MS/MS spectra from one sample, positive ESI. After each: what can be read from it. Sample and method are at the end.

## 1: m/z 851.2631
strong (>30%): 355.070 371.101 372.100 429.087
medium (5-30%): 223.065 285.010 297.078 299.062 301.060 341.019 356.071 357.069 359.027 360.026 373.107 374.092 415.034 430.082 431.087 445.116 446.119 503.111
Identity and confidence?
Reads as siloxane background ion. Estimated probability 0.95. Observed at 623 s.

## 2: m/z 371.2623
strong (>30%): 105.069 [C8H9+] 145.101 [C11H13+] 147.117 [C11H15+] 325.251 [C23H33O+ loss of CH2O2]
medium (5-30%): 95.085 [C7H11+] 107.085 [C8H11+] 119.084 [C9H11+] 131.085 [C10H11+] 133.101 [C10H13+] 143.087 157.099 [C12H13+] 159.117 [C12H15+] 161.132 [C12H17+] 171.116 [C13H15+] 173.133 [C13H17+] 183.116 [C14H15+] 185.132 [C14H17+] 197.132 [C15H17+] 199.148 [C15H19+] 211.148 [C16H19+] 213.162 [C16H21+] 307.242 [C23H31+ loss of CH2O2 + H2O]
Best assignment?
Ion formula probably C24H35O3+. This ion alone may not settle the call. Estimated probability 0.60. Observed at 343 s.

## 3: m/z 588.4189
strong (>30%): 588.411 [C30H55N5NaO5+ precursor]
medium (5-30%): 164.920 180.102 [C10H14NO2+] 301.156 308.119 558.016 560.415 [C29H55N5NaO4+ loss of CO]
Best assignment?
Likely formula C30H55N5O5 ([M+Na]+, ion C30H55N5NaO5+). This ion alone may not settle the call. Estimated probability 0.76. Observed at 401 s.

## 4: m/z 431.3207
strong (>30%): 147.116 [C11H15+] 253.195 [C19H25+] 255.212 [C19H27+] 271.205 [C19H27O+] 273.219 [C19H29O+]
medium (5-30%): 107.084 [C8H11+] 121.101 [C9H13+] 133.100 [C10H13+] 145.101 [C11H13+] 157.100 [C12H13+] 159.116 [C12H15+] 161.132 [C12H17+] 171.116 [C13H15+] 173.134 175.114 197.134 [C15H17+] 254.199 256.211 269.189 [C19H25O+] 272.209 274.223 413.307 [C27H41O3+ loss of H2O]
Annotation?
Likely formula C27H42O4 ([M+H]+, ion C27H43O4+). Estimated probability 0.83. Observed at 402 s.
Ranked candidates for C27H42O4 [M+H]+: Isonarthogenin, CC1C2C(CC3C4CC=C5CC(O)CCC5(C)C4CCC32C)OC12CCC(CO)CO2: 0.05; CC1C2C(CC3C4CCC5CC(O)CCC5(C)C4C=CC32C)OC12CCC(C)(O)CO2: 0.05; CC(C=O)CCC1(O)OC2CC3C4CC=C5CC(O)CCC5(C)C4CCC3(C)C2C1C: 0.04; Nuatigenin, CC1C2C(CC3C4CC=C5CC(O)CCC5(C)C4CCC32C)OC12CCC(C)(CO)O2: 0.03; CC(CCC1OC2CC3C4CC=C5CC(O)CCC5(C)C4CCC3(C)C2C1C)C(=O)O: 0.03; none of these: 0.80

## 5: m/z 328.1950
strong (>30%): 103.054 [C8H7+] 131.049 [C9H7O+]
medium (5-30%): 104.058 132.052 161.060 [C10H9O2+]
weak (<5%): 96.079 [C6H10N+] 105.068 [C8H9+] 167.131
Identity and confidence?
Ion formula probably C20H26NO3+. This scan alone may not settle the call. Estimated probability 0.63. Observed at 378 s.

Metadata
Organism: Homo sapiens
Instrument: maXis
Preparation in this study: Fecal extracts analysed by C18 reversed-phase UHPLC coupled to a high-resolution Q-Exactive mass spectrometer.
Material: feces
Clinical group: ulcerative colitis
Dataset: IBD Severity Part 2 Human Samples
Repository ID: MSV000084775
